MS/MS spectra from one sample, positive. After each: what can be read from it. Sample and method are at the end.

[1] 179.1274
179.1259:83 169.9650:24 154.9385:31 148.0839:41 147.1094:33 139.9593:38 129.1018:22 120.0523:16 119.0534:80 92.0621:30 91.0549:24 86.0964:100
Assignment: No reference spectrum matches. Formula: undetermined. Neutral losses: CH5N to 148.0839. RT = 95 s

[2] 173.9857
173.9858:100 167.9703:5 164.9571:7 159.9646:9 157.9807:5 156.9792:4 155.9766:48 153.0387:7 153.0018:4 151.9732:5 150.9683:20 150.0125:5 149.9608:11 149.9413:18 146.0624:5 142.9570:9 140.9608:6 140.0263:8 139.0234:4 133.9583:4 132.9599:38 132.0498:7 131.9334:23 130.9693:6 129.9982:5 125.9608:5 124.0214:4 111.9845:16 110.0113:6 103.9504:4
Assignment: Likely inorganic or metal-containing ion. A better scan would help confirm this. Estimated probability 0.77. RT = 99 s

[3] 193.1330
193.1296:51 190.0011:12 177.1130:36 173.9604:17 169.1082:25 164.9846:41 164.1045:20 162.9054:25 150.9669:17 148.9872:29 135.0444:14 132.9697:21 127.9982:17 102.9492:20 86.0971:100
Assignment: Likely formula C11H16N2O ([M+H]+, ion C11H17N2O+). RT = 101 s

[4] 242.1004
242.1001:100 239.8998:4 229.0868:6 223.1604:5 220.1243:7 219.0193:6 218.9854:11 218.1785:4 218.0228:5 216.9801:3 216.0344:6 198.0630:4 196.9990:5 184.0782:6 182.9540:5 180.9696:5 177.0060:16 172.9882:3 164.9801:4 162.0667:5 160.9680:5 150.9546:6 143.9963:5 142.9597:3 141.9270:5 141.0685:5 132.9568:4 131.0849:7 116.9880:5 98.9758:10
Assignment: Composition C9H17NNaO5+; not identified further. Another ion of the same compound would help confirm this. RT = 104 s

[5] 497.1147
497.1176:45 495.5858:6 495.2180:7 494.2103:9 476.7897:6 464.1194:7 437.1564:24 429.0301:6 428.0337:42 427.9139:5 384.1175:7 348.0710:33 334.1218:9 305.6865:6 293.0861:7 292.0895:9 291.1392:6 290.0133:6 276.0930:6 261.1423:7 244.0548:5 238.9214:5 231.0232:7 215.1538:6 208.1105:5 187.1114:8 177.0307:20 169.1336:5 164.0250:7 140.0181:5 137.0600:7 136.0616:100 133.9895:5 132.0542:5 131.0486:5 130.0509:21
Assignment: Ion formula probably C18H22N6O9P+. A better scan would help confirm this. Estimated probability 0.73. RT = 105 s.
Possible structures for C18H21N6O9P [M+H]+ (probability): 2-Amino-3-hydroxy-4-methylbenzoyl-AMP, Cc1ccc(C(=O)OP(=O)(O)OCC2OC(n3cnc4c(N)ncnc43)C(O)C2O)c(N)c1O, p=0.29 | Cc1ncc(COP(=O)(O)OC2C(CO)OC(n3cnc4c(N)ncnc43)C2O)c(C=O)c1O, p=0.05 | none of these, p=0.66
Peaks: 136.0616 C5H6N5+ | 137.0600 C8H9O2+ | 140.0181 C2H6NO6+ | 169.1336 C9H17N2O+ | 215.1538 C14H19N2+ | 244.0548 C8H10N3O6+ | 497.1176 C18H22N6O9P+ (precursor)

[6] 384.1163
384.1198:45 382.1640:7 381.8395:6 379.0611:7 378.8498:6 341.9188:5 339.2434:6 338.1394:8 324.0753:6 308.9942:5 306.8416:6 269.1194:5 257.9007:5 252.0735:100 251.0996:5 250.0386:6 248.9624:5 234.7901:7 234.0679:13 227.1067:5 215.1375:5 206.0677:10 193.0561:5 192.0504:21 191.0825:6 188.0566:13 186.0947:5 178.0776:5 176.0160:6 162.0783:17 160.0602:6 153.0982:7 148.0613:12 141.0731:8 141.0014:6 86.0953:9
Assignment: Tentatively S-N6-succinyladenosine, O=C(O)CC(Nc1ncnc2c1ncn2C1OC(CO)C(O)C1O)C(=O)O (C14H17N5O8, [M+H]+). Likely class: Purine nucleosides. Estimated probability 0.52. RT = 108 s.
Possible structures for C14H17N5O8 [M+H]+ (probability): S-N6-succinyladenosine, O=C(O)CC(Nc1ncnc2c1ncn2C1OC(CO)C(O)C1O)C(=O)O, p=0.52 | none of these, p=0.48
Peaks: 86.0953 C5H12N+ | 141.0014 C2H5O7+ | 148.0613 C6H6N5+ | 162.0783 C9H10N2O+• | 188.0566 C8H6N5O+ | 206.0677 C8H8N5O2+

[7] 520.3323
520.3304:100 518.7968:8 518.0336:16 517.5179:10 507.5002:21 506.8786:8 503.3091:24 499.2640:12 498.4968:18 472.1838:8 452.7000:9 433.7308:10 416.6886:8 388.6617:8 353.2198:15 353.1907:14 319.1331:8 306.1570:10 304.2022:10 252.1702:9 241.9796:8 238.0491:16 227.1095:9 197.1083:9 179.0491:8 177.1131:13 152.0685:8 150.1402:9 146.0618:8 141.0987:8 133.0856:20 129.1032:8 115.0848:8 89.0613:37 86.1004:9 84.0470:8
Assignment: Ion formula probably C22H50NO12+. RT = 127 s

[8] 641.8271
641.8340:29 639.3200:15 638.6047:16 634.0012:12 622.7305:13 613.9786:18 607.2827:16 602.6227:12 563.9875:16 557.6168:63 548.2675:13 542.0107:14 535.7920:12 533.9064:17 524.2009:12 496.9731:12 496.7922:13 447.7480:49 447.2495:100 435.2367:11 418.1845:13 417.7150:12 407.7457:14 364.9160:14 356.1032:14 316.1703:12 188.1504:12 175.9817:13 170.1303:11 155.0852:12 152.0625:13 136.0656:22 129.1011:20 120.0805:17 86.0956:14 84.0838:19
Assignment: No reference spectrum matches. Formula: undetermined. RT = 131 s

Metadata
Organism or sample type: Mus musculus
Mass spectrometer: Bruker impact HD (Q-TOF)
Study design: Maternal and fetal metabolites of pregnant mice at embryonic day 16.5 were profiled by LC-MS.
This injection: time: embryonic day 16.5
Title: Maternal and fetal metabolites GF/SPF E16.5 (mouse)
